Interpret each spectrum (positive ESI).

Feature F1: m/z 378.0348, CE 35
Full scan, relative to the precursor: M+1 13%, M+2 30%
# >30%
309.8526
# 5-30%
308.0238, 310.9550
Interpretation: Reads as inorganic or metal-containing ion. Eluted at 27.9 min.

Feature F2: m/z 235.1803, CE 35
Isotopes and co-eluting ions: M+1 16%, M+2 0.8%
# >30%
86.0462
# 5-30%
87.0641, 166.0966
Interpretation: Tentative composition C14H23N2O+. Eluted at 28.0 min.

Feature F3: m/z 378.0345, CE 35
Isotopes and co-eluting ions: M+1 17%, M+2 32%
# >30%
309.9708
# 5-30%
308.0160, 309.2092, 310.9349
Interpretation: Reads as inorganic or metal-containing ion. Eluted at 28.1 min.

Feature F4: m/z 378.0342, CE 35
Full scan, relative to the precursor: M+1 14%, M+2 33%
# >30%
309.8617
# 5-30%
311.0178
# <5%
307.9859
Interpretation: Reads as inorganic or metal-containing ion. A better scan would help confirm this. Eluted at 28.2 min.

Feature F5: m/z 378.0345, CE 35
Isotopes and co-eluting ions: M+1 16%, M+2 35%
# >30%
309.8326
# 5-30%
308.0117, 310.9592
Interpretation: Reads as inorganic or metal-containing ion. A better scan would help confirm this. Eluted at 28.3 min.

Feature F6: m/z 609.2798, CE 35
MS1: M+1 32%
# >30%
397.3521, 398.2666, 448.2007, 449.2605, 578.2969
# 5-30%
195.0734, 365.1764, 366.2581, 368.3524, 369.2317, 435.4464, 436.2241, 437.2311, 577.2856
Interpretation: Tentatively Reserpine, COC(=O)C1C2CC3c4[nH]c5cc(OC)ccc5c4CCN3CC2CC(OC(=O)c2cc(OC)c(OC)c(OC)c2)C1OC (C33H40N2O9, [M+H]+). A better scan would help confirm this. Eluted at 28.3 min.
Fragment ions: 369.2317 C26H29N2+ | 365.1764 C23H25O4+
Chance of each structure for C33H40N2O9 [M+H]+: Reserpine, COC(=O)C1C2CC3c4[nH]c5cc(OC)ccc5c4CCN3CC2CC(OC(=O)c2cc(OC)c(OC)c(OC)c2)C1OC: 0.58 | Methoserpidine, COC(=O)C1C2CC3c4[nH]c5ccc(OC)cc5c4CCN3CC2CC(OC(=O)c2cc(OC)c(OC)c(OC)c2)C1OC: 0.05 | not listed: 0.37

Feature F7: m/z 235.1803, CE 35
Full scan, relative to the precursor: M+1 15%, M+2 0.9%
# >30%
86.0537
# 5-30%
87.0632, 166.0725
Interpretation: Tentative composition C14H23N2O+. Some main peaks are unassigned, so the spectrum may be mixed. Eluted at 28.7 min.

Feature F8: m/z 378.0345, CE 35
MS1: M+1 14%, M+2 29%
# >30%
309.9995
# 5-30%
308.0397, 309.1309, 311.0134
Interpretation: Reads as inorganic or metal-containing ion. A better scan would help confirm this. Eluted at 28.8 min.

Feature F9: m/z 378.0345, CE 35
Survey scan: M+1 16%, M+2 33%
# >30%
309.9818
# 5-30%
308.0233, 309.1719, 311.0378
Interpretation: Reads as inorganic or metal-containing ion. A better scan would help confirm this. Eluted at 29.5 min.

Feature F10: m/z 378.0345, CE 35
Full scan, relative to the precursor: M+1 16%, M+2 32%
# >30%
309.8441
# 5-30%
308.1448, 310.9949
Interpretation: Reads as inorganic or metal-containing ion. A better scan would help confirm this. Eluted at 29.6 min.

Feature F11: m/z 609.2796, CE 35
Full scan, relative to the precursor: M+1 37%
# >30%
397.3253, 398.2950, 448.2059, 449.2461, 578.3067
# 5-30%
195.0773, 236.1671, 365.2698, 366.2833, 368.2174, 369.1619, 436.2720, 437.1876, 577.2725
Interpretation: Tentatively Reserpine, COC(=O)C1C2CC3c4[nH]c5cc(OC)ccc5c4CCN3CC2CC(OC(=O)c2cc(OC)c(OC)c(OC)c2)C1OC (C33H40N2O9, [M+H]+). A better scan would help confirm this. Eluted at 29.7 min.
Fragment ions: 437.1876 C21H29N2O8+ | 369.1619 C24H21N2O2+ | 195.0773 C9H11N2O3+
Chance of each structure for C33H40N2O9 [M+H]+: Reserpine, COC(=O)C1C2CC3c4[nH]c5cc(OC)ccc5c4CCN3CC2CC(OC(=O)c2cc(OC)c(OC)c(OC)c2)C1OC: 0.58 | Methoserpidine, COC(=O)C1C2CC3c4[nH]c5ccc(OC)cc5c4CCN3CC2CC(OC(=O)c2cc(OC)c(OC)c(OC)c2)C1OC: 0.13 | not listed: 0.29

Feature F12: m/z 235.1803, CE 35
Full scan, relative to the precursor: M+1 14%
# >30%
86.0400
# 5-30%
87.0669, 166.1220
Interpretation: Tentative composition C14H23N2O+. A better scan would help confirm this. Some main peaks are unassigned, so the spectrum may be mixed. Eluted at 29.9 min.

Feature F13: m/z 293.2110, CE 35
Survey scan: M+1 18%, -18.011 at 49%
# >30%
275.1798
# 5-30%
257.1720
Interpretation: Ion formula C18H29O3+; adduct and structure open. A better scan would help confirm this. Some main peaks are unassigned, so the spectrum may be mixed. Eluted at 30.0 min.

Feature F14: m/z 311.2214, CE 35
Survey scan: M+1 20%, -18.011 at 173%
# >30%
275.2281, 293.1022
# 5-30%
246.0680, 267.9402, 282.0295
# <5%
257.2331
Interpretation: Tentative composition C18H31O4+. This ion alone may not settle the call. Some main peaks are unassigned, so the spectrum may be mixed. Eluted at 30.0 min.

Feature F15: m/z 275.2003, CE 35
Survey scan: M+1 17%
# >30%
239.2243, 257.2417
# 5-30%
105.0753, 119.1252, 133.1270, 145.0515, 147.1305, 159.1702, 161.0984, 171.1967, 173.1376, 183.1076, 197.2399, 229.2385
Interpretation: Ion formula C18H27O2+; adduct and structure open. This ion alone may not settle the call. Some main peaks are unassigned, so the spectrum may be mixed. Eluted at 30.1 min.

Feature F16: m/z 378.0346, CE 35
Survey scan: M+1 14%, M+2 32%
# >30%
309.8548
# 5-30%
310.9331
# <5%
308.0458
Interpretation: Reads as inorganic or metal-containing ion. A better scan would help confirm this. Eluted at 30.1 min.

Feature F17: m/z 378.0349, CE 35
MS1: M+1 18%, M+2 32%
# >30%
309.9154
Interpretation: Reads as inorganic or metal-containing ion. A better scan would help confirm this. Eluted at 30.5 min.

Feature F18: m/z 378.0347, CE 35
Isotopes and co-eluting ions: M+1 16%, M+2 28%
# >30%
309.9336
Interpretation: Reads as inorganic or metal-containing ion. A better scan would help confirm this. Eluted at 30.6 min.

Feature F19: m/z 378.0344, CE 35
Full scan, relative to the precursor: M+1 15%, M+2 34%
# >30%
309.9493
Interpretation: Reads as inorganic or metal-containing ion. A better scan would help confirm this. Eluted at 30.8 min.

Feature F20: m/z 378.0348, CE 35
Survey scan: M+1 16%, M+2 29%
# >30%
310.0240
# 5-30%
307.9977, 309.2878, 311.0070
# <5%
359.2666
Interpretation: Reads as inorganic or metal-containing ion. A better scan would help confirm this. Eluted at 31.2 min.

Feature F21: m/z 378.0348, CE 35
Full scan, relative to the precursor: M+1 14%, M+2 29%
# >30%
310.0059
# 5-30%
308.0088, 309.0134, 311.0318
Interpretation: Reads as inorganic or metal-containing ion. A better scan would help confirm this. Eluted at 31.8 min.

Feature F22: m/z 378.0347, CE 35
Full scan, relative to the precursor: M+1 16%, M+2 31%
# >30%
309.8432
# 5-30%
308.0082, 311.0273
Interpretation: Reads as inorganic or metal-containing ion. A better scan would help confirm this. Eluted at 31.9 min.

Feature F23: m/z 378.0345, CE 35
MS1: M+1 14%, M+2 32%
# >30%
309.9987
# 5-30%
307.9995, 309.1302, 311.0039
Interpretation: Reads as inorganic or metal-containing ion. A better scan would help confirm this. Eluted at 32.1 min.

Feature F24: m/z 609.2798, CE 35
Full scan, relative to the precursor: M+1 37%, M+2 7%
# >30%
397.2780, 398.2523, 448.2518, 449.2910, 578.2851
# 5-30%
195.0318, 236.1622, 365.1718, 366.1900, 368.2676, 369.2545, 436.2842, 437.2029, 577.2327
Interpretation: Tentative composition C33H41N2O9+. A better scan would help confirm this. Eluted at 32.2 min.
Fragment ions: 436.2842 C28H38NO3+ | 366.1900 C19H28NO6+

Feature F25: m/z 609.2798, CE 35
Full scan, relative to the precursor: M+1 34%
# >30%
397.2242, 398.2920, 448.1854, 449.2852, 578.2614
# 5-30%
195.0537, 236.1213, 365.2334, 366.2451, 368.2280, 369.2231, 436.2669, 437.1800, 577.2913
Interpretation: Tentative composition C33H41N2O9+. A better scan would help confirm this. Eluted at 32.6 min.

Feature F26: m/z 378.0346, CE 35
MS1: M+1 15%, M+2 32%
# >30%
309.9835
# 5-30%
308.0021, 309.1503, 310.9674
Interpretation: Reads as inorganic or metal-containing ion. Eluted at 32.6 min.

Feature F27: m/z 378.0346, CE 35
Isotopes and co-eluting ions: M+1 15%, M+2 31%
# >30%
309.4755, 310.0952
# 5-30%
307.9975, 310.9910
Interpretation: Reads as inorganic or metal-containing ion. A better scan would help confirm this. Eluted at 33.3 min.

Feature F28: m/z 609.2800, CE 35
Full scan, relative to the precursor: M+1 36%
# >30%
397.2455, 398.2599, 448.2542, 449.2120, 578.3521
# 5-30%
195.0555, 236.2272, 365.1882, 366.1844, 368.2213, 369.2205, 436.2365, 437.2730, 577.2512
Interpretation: Tentatively Reserpine, COC(=O)C1C2CC3c4[nH]c5cc(OC)ccc5c4CCN3CC2CC(OC(=O)c2cc(OC)c(OC)c(OC)c2)C1OC (C33H40N2O9, [M+H]+). A better scan would help confirm this. Eluted at 33.3 min.
Fragment ions: 577.2512 C32H37N2O8+ (loss of CH4O) | 449.2120 C31H29O3+ | 368.2213 C23H30NO3+ | 366.1844 C26H24NO+ | 195.0555 C12H7N2O+
Chance of each structure for C33H40N2O9 [M+H]+: Reserpine, COC(=O)C1C2CC3c4[nH]c5cc(OC)ccc5c4CCN3CC2CC(OC(=O)c2cc(OC)c(OC)c(OC)c2)C1OC: 0.58 | Methoserpidine, COC(=O)C1C2CC3c4[nH]c5ccc(OC)cc5c4CCN3CC2CC(OC(=O)c2cc(OC)c(OC)c(OC)c2)C1OC: 0.07 | not listed: 0.35

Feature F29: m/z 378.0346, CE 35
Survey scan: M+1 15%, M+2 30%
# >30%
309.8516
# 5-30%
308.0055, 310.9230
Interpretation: Reads as inorganic or metal-containing ion. Eluted at 33.3 min.

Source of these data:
Listed for the study as a whole: Jatropha curcas, blank sample
Mass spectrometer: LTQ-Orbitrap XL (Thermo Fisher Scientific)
This injection: dev stage: stage 1 (female flower-buds); tissue: fruit; organism: Jatropha curcas
Project: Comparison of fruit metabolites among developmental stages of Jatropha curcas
